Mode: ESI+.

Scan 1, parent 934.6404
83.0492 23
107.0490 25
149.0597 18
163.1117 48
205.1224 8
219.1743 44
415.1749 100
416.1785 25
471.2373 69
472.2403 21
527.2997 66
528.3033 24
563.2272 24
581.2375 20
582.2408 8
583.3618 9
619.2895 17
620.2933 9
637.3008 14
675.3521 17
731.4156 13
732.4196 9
Fragment formulas: 527.2997 C31H43O7+, 471.2373 C27H35O7+, 415.1749 C23H27O7+. [M+NH4]+ of C56H84O10, probably CC(C)(C)c1cc(CCC(=O)OCC(CO)(COC(=O)CCc2cc(C(C)(C)C)c(O)c(C(C)(C)C)c2)COC(=O)CCc2cc(C(C)(C)C)c(O)c(C(C)(C)C)c2)cc(C(C)(C)C)c1O. (p = 0.75). tR 6.0 min.
Chance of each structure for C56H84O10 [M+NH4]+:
- CC(C)(C)c1cc(CCC(=O)OCC(CO)(COC(=O)CCc2cc(C(C)(C)C)c(O)c(C(C)(C)C)c2)COC(=O)CCc2cc(C(C)(C)C)c(O)c(C(C)(C)C)c2)cc(C(C)(C)C)c1O 75%
- other 25%

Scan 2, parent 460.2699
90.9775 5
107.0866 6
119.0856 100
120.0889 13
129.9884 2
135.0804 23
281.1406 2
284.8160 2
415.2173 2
No confident formula. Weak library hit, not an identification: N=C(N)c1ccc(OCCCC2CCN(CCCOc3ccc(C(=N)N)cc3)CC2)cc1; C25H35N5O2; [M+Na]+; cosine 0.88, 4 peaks. tR 6.5 min.

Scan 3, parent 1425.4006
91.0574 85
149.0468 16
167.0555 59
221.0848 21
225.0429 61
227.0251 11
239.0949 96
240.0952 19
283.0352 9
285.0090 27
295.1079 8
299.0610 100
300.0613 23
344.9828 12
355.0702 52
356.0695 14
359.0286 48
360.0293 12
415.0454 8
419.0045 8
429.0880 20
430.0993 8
Likely siloxane background ion. (p = 0.95). tR 6.7 min.

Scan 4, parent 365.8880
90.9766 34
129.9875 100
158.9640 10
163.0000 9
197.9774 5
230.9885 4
Likely inorganic or metal-containing ion. (p = 0.80). tR 6.4 min.

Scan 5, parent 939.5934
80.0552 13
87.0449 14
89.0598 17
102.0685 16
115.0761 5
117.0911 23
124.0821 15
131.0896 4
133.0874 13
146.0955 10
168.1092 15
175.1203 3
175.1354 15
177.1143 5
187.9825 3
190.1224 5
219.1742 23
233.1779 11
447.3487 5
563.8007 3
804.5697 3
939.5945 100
Best ion formula, uncertain: C56H84NaO10+. A better scan would help confirm this. tR 6.0 min.

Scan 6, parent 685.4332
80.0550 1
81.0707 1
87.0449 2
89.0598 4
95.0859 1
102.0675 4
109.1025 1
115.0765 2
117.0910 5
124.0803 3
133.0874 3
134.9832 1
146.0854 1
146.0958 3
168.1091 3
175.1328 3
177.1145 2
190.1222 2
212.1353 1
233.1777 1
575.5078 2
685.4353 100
No confident formula. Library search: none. tR 5.9 min.

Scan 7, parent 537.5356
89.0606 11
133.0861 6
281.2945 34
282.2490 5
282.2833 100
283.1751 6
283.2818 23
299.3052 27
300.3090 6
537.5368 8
The ion is C34H69N2O2+. A better scan would help confirm this. Much of the strong signal is not assigned to this ion. tR 5.9 min.

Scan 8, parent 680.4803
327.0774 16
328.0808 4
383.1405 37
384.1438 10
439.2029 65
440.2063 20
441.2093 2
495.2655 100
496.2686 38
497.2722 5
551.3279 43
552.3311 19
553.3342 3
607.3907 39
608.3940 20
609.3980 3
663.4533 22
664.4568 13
Neutral losses: NH3 to 663.4533. [M+NH4]+ of C42H63O4P, probably Tris(2,4-di-tert-butylphenyl)phosphate, CC(C)(C)c1ccc(OP(=O)(Oc2ccc(C(C)(C)C)cc2C(C)(C)C)Oc2ccc(C(C)(C)C)cc2C(C)(C)C)c(C(C)(C)C)c1. Likely class: Organic phosphoric acids and derivatives. (p = 0.86). tR 5.9 min.
Chance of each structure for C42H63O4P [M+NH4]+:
- Tris(2,4-di-tert-butylphenyl)phosphate, CC(C)(C)c1ccc(OP(=O)(Oc2ccc(C(C)(C)C)cc2C(C)(C)C)Oc2ccc(C(C)(C)C)cc2C(C)(C)C)c(C(C)(C)C)c1 86%
- other 14%

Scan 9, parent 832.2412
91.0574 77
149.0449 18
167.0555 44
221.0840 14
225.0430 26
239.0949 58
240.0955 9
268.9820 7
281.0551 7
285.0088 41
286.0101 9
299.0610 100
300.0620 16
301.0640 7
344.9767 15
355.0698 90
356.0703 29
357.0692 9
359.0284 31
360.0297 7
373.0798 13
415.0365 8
Likely siloxane background ion. (p = 0.95). tR 6.3 min.

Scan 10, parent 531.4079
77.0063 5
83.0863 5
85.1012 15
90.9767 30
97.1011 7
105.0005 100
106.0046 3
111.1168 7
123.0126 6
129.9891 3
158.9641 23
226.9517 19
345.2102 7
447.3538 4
Fragments: 111.1168 C8H15+, 105.0005 C3H5O2S+, 97.1011 C7H13+, 85.1012 C6H13+. Likely CCCCCCCCCCCCOC(=O)CCSCCC(=O)OCCCCCCC(O)CCCCC or a close isomer (C30H58O5S, [M+H]+). Likely class: Carboxylic acids and derivatives. (p = 0.89). tR 6.7 min.
Chance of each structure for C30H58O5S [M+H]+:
- Didodecyl 3,3'-sulphinylbispropionate, CCCCCCCCCCCCOC(=O)CC[S+]([O-])CCC(=O)OCCCCCCCCCCCC 20%
- CCCCCCCCCCCCOC(=O)CCSCC(O)C(=O)OCCCCCCCCCCCC 7%
- CCCCCCCCCCCCOC(=O)CCSCCC(=O)OCCCCCCCCCCCCO (in silico) 6%
- CCCCCCCCCCCCOC(=O)CCSCCC(=O)OCCCCCCC(O)CCCCC 5%
- other 62%

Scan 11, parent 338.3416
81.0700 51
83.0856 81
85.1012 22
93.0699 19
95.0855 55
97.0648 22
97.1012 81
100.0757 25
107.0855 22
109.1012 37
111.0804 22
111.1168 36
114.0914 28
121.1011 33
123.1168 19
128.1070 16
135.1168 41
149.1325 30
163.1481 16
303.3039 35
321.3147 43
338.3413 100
Neutral losses: NH3 to 321.3147, H2O + NH3 to 303.3039. Fragments: 321.3147 C22H41O+, 135.1168 C10H15+, 97.1012 C7H13+, 95.0855 C7H11+, 83.0856 C6H11+, 81.0700 C6H9+. Likely formula C22H43NO ([M+H]+, ion C22H44NO+). Likely class: Fatty Acyls. (p = 0.98). tR 6.2 min.

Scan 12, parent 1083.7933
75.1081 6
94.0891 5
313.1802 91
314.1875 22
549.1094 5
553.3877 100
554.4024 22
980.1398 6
Best ion formula, uncertain: C60H116NaO10S2+. Another ion of the same compound would help confirm this. Much of the strong signal is not assigned to this ion. tR 6.6 min.

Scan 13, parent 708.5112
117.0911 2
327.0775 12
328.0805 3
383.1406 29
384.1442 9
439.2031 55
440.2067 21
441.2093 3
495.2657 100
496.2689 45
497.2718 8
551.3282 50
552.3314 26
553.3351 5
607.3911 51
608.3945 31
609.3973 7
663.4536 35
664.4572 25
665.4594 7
Neutral losses: C2H7N to 663.4536. Tentative formulas, best first: C37H76NO7P2+, score 0.13. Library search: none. tR 5.9 min.

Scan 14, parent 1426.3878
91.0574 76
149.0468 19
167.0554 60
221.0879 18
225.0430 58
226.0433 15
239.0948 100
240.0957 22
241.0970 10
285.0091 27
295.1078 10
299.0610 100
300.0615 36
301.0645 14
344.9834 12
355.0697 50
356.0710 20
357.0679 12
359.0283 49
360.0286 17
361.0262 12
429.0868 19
Likely siloxane background ion. (p = 0.95). tR 6.3 min.

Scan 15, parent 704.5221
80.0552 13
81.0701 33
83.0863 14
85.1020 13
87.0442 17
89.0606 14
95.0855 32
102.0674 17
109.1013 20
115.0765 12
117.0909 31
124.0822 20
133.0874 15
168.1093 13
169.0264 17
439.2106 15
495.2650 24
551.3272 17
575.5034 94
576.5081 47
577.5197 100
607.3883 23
Best ion formula, uncertain: C38H75NO8P+. (p = 0.77). tR 6.1 min.

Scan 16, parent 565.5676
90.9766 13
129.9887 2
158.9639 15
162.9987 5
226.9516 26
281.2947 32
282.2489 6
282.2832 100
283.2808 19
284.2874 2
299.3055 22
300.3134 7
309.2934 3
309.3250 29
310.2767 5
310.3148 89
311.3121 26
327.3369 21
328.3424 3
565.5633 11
The ion is C36H73N2O2+. A better scan would help confirm this. Much of the strong signal is not assigned to this ion. tR 6.6 min.

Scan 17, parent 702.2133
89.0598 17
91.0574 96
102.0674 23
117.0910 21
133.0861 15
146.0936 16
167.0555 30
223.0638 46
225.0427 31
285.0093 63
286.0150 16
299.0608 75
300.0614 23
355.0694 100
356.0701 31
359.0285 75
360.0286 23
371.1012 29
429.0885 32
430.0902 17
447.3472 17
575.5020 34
Likely siloxane background ion. (p = 0.95). tR 6.1 min.

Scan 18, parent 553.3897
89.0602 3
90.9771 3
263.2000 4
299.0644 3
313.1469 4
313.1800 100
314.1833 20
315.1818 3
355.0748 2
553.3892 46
Best ion formula, uncertain: C30H58NaO5S+. (p = 0.71). tR 6.7 min.
Chance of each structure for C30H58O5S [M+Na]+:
- Didodecyl 3,3'-sulphinylbispropionate, CCCCCCCCCCCCOC(=O)CC[S+]([O-])CCC(=O)OCCCCCCCCCCCC 37%
- other 63%

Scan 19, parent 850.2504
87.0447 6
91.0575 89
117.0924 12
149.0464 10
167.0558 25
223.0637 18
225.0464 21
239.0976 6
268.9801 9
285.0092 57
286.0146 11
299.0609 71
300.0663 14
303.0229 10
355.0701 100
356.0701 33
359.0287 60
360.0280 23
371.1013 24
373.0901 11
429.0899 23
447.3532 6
Likely siloxane background ion. (p = 0.95). tR 6.7 min.

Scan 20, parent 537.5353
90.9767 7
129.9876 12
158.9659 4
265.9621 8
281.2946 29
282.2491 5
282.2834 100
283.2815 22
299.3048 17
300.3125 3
Best ion formula, uncertain: C34H69N2O2+. The call may need more than this one scan. Much of the strong signal is not assigned to this ion. tR 6.7 min.

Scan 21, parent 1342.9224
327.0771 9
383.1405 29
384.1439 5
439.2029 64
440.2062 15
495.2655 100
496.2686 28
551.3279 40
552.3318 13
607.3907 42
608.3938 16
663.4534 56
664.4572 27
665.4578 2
Best ion formula, uncertain: C84H130NO8P2+. Another ion of the same compound would help confirm this. tR 5.9 min.

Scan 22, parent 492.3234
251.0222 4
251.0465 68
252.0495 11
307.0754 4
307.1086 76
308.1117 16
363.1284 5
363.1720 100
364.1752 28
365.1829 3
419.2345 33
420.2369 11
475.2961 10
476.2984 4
Neutral losses: NH3 to 475.2961. [M+NH4]+ of C28H43O4P; best candidate, uncertain: bis(2,4-ditert-butylphenyl) hydrogen phosphate, CC(C)(C)c1ccc(OP(=O)(O)Oc2ccc(C(C)(C)C)cc2C(C)(C)C)c(C(C)(C)C)c1. Likely class: Organic phosphoric acids and derivatives. (p = 0.63). tR 6.0 min.
Chance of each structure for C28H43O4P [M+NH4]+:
- bis(2,4-ditert-butylphenyl) hydrogen phosphate, CC(C)(C)c1ccc(OP(=O)(O)Oc2ccc(C(C)(C)C)cc2C(C)(C)C)c(C(C)(C)C)c1 63%
- bis(2,6-ditert-butylphenyl) hydrogen phosphate, CC(C)(C)c1cccc(C(C)(C)C)c1OP(=O)(O)Oc1c(C(C)(C)C)cccc1C(C)(C)C 4%
- bis(3,5-ditert-butylphenyl) hydrogen phosphate, CC(C)(C)c1cc(OP(=O)(O)Oc2cc(C(C)(C)C)cc(C(C)(C)C)c2)cc(C(C)(C)C)c1 3%
- other 30%

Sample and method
Source: Zea mays
Mass spectrometer: Q-Exactive
Preparation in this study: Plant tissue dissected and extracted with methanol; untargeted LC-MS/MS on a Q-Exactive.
Material: corn plant tissue
Extract: methanol
Treatment: untreated control
Data set: Corn-Bacillus Interaction V
Keywords: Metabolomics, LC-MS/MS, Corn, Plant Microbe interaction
